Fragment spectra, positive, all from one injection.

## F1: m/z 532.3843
strong (>30%): 57.0704 [C4H9+ (*C(C)(C)C)] 89.0597 121.0648 [C8H9O+] 133.0859 277.2148
medium (5-30%): 87.0442 [C4H7O2+] 90.9765 147.0803 [C10H11O+] 158.9641 165.0909 [C10H13O2+] 177.1120 209.1173 [C12H17O3+] 233.1887 321.2437 403.2338 [C20H35O8+ (*c1ccc(OCCOCCOCCOCCOCCOCCOCCO)cc1)] 447.3444 515.3555 [C28H51O8+ (loss of NH3)]
weak (<5%): 191.1058 [C12H15O2+]
Annotation?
Likely CC(C)(C)CC(C)(C)c1ccc(OCCOCCOCCOCCOCCOCCOCCO)cc1 (C28H50O8, [M+NH4]+). Likely class: Benzene and substituted derivatives. Eluted at 8.8 min.
Ranked candidates for C28H50O8 [M+NH4]+: 0.76 CC(C)(C)CC(C)(C)c1ccc(OCCOCCOCCOCCOCCOCCOCCO)cc1; 0.24 something else

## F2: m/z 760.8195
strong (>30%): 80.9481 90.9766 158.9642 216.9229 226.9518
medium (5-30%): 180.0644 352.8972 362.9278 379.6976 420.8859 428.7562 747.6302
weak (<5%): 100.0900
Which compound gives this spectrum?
Likely salt cluster ion: C10H10O20ClNa12+. Eluted at 8.4 min.

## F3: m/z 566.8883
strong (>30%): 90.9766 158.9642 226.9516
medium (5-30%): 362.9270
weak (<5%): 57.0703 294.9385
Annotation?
Likely inorganic or metal-containing ion. Eluted at 8.8 min.

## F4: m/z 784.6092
strong (>30%): 357.2792 [C24H37O2+]
medium (5-30%): 90.9765 158.9642 226.9516 339.2689 [C24H35O+] 358.2816 375.2900 [C24H39O3+]
weak (<5%): 121.1014 135.1170 149.1330 161.1324 [C12H17+] 197.0533 215.1794 235.1697 261.1848 307.3202 553.5704 670.7120
What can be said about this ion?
Tentative composition C48H82NO7+. Another ion of the same compound would help confirm this. Eluted at 8.5 min.

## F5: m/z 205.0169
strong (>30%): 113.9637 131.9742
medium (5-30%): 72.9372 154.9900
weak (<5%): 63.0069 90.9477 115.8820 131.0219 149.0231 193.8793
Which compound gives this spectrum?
Likely inorganic or metal-containing ion. Eluted at 8.5 min.

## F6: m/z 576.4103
strong (>30%): 57.0703 [C4H9+] 89.0597 [C4H9O2+] 90.9766 133.0857 [C6H13O3+] 277.2153 [C18H29O2+]
medium (5-30%): 67.0546 [C5H7+] 81.0700 [C6H9+] 87.0440 [C4H7O2+] 93.0699 [C7H9+] 95.0853 [C7H11+] 121.0650 [C8H9O+] 147.0800 [C10H11O+] 158.9640 165.0906 [C10H13O2+] 177.1120 [C8H17O4+] 226.9519 233.1898 [C16H25O+] 559.3823 [C30H55O9+ (loss of NH3)]
Annotation?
[M+NH4]+ of C30H54O9; a weak lead is CCCCCCCCc1ccc(OCCOCCOCCOCCOCCOCCOCCOCCO)cc1 or something close to it. Likely class: Benzene and substituted derivatives. Eluted at 8.7 min.
Ranked candidates for C30H54O9 [M+NH4]+: 0.30 Anapoe-X-114, CC(C)(C)CC(C)(C)c1ccc(OCCOCCOCCOCCOCCOCCOCCOCCO)cc1; 0.27 CCCCCCCCc1ccc(OCCOCCOCCOCCOCCOCCOCCOCCO)cc1; 0.43 something else

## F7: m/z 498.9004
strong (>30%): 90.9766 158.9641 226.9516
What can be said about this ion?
Likely salt cluster ion: C7H3O10F6Na6+. Eluted at 8.8 min.

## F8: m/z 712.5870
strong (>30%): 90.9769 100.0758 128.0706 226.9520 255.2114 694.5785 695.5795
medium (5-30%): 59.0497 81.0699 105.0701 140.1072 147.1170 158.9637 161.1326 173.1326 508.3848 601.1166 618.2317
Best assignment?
Mass differences fit H2O to 694.5785. Low-mass fragments fit 173.1326 C13H17+, 161.1326 C12H17+, 147.1170 C11H15+, 140.1072 C8H14NO+, 128.0706 C6H10NO2+, 105.0701 C8H9+, 100.0758 C5H10NO+, 81.0699 C6H9+, 59.0497 C3H7O+. Eluted at 8.4 min.

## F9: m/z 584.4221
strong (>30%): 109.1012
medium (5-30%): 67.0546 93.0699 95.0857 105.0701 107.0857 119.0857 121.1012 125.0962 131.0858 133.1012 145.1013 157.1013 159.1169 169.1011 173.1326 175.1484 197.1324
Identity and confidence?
Low-mass fragments fit 173.1326 C13H17+, 169.1011 C13H13+, 159.1169 C12H15+, 157.1013 C12H13+, 145.1013 C11H13+, 133.1012 C10H13+, 131.0858 C10H11+, 125.0962 C8H13O+, 121.1012 C9H13+, 119.0857 C9H11+, 109.1012 C8H13+, 107.0857 C8H11+, 105.0701 C8H9+, 95.0857 C7H11+, 93.0699 C7H9+, 67.0546 C5H7+. Formula candidates: C36H59NO3P+, score 0.11. Eluted at 8.4 min.

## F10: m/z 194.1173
strong (>30%): 135.0439 [C8H7O2+ (loss of C3H9N)] 194.1174 [C11H16NO2+ precursor]
medium (5-30%): 58.0655 [C3H8N+ (loss of C8H8O2)] 154.1226
weak (<5%): 89.0597 107.0489 136.0474 138.0660
What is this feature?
[M]+ of C11H16NO2; best candidate, uncertain: (4-carboxyphenyl)methyl-trimethylazanium, C[N+](C)(C)Cc1ccc(C(=O)O)cc1. Eluted at 8.6 min.
Ranked candidates for C11H16NO2 [M]+: 0.57 (4-carboxyphenyl)methyl-trimethylazanium, C[N+](C)(C)Cc1ccc(C(=O)O)cc1; 0.06 (3-carboxyphenyl)methyl-trimethylazanium, C[N+](C)(C)Cc1cccc(C(=O)O)c1; 0.37 something else

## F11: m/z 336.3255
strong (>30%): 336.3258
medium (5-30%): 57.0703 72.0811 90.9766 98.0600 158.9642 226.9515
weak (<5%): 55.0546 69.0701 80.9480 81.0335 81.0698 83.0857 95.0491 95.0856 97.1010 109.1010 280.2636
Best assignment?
Low-mass fragments fit 98.0600 C5H8NO+, 97.1010 C7H13+, 95.0856 C7H11+, 95.0491 C6H7O+, 83.0857 C6H11+, 81.0698 C6H9+, 81.0335 C5H5O+, 72.0811 C4H10N+, 69.0701 C5H9+, 57.0703 C4H9+, 55.0546 C4H7+. Eluted at 8.7 min.

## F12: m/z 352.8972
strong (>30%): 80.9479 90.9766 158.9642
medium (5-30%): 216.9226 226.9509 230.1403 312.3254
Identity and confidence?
Likely inorganic or metal-containing ion. Eluted at 8.6 min.

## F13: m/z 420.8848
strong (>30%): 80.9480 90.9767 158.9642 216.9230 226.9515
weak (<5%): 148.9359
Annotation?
Likely inorganic or metal-containing ion. Eluted at 8.5 min.

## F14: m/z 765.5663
strong (>30%): 309.2567 [C23H33+] 337.2517 [C24H33O+] 355.2631 [C24H35O2+] 357.2779 [C24H37O2+]
medium (5-30%): 95.0856 [C7H11+] 125.0960 [C8H13O+] 145.1010 [C11H13+] 147.1172 [C11H15+] 149.1323 [C11H17+] 215.1791 [C16H23+] 227.1436 [C16H19O+] 245.1544 [C16H21O2+] 310.2608 339.2694 [C24H35O+] 356.2640 358.2835 373.2728 [C24H37O3+] 535.7959
Identity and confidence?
Tentative composition C48H77O7+. Eluted at 8.3 min.
Ranked candidates for C48H76O7 [M+H]+: 0.29 CC(CCC(=O)OC1CCC2(C)C(CCC3C2CC(O)C2(C)C(C(C)CCC(=O)O)CCC32)C1)C1CCC2C3CCC4CC(O)CCC4(C)C3CC(=O)C12C; 0.04 CC(CCC(=O)O)C1CCC2C3C(O)CC4CC(OC(=O)CCC(C)C5CCC6C7CCC8CC(O)CCC8(C)C7CC(=O)C56C)CCC4(C)C3CCC12C (in silico); 0.67 something else

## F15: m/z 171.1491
strong (>30%): 72.0447 [C3H6NO+ (loss of C6H13N)] 89.0710 [C3H9N2O+ (loss of C6H10)] 171.1492 [C9H19N2O+ precursor]
medium (5-30%): 62.9822 83.0857 [C6H11+ (*C1CCCCC1)] 154.1226 [C9H16NO+ (loss of NH3)]
weak (<5%): 55.0547 103.9537 129.9874 137.0962 140.0531 153.0912
Identity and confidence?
Likely 3-Cyclohexyl-1,1-dimethylurea, CN(C)C(=O)NC1CCCCC1 (C9H18N2O, [M+H]+). Eluted at 8.4 min.
Ranked candidates for C9H18N2O [M+H]+: 0.71 3-Cyclohexyl-1,1-dimethylurea, CN(C)C(=O)NC1CCCCC1; 0.29 something else

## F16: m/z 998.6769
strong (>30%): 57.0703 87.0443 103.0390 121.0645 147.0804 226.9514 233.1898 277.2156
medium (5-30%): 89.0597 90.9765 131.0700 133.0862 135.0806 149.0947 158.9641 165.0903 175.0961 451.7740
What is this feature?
Low-mass fragments fit 135.0806 C9H11O+, 133.0862 C6H13O3+, 103.0390 C4H7O3+, 89.0597 C4H9O2+, 87.0443 C4H7O2+, 57.0703 C4H9+. Eluted at 8.9 min.

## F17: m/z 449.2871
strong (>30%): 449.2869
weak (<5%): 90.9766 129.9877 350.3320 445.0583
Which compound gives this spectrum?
Composition C24H42NaO6+; not identified further. Another ion of the same compound would help confirm this. Eluted at 8.4 min.

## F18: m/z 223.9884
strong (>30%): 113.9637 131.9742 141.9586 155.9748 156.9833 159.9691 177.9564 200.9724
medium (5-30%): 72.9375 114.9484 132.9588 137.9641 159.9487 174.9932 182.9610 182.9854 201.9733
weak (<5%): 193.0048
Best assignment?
Likely inorganic or metal-containing ion. Eluted at 8.4 min.

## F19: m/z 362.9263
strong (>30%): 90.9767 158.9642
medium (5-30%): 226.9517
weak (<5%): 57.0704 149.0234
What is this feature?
Likely salt cluster ion: C5H5O10Na6+. Eluted at 8.5 min.

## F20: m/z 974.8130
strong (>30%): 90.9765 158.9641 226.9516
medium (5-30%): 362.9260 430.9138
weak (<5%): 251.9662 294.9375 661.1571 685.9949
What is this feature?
Likely salt cluster ion: C14H10O24F6Na13+. Eluted at 8.9 min.

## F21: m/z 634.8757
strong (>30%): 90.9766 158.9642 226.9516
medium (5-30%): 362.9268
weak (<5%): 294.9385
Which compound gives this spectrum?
Likely inorganic or metal-containing ion. Eluted at 8.5 min.

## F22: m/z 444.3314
strong (>30%): 57.0704 [C4H9+ (*C(C)(C)C)] 89.0597 90.9768 121.0648 [C8H9O+] 133.0862 158.9642 165.0909 [C10H13O2+] 226.9514 315.1805 [C16H27O6+ (*c1ccc(OCCOCCOCCOCCOCCO)cc1)]
medium (5-30%): 60.0560 177.1120 209.1169 [C12H17O3+] 233.1892 [C16H25O+ (*CCOc1ccc(C(C)(C)CC(C)(C)C)cc1)] 277.2156 427.3069 [C24H43O6+ (loss of NH3)]
weak (<5%): 73.0441 93.0846
Which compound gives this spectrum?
Likely CC(C)(C)CC(C)(C)c1ccc(OCCOCCOCCOCCOCCO)cc1 (C24H42O6, [M+NH4]+). Likely class: Benzene and substituted derivatives. Eluted at 8.5 min.
Ranked candidates for C24H42O6 [M+NH4]+: 0.74 CC(C)(C)CC(C)(C)c1ccc(OCCOCCOCCOCCOCCO)cc1; 0.26 something else

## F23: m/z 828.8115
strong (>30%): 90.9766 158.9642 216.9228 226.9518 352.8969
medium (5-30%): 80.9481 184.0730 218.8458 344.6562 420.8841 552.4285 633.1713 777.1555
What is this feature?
Likely salt cluster ion: C11H11O22ClNa13+. Eluted at 8.5 min.

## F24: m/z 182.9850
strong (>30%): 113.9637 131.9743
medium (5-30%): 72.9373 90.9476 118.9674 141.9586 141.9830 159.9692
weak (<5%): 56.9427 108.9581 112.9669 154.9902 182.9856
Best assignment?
Likely inorganic or metal-containing ion. Eluted at 8.5 min.

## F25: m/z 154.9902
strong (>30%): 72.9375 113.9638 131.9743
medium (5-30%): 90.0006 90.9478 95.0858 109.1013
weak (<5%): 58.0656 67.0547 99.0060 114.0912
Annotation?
Likely inorganic or metal-containing ion. Eluted at 8.5 min.

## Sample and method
Species: Homo sapiens
Instrument: Q Exactive
Run details: treatment: stored in buffer; method: C18 RP UHPLC positive, Q Exactive; material: stool
Data set: Neurogerm Core buffer-stored samples.
Repository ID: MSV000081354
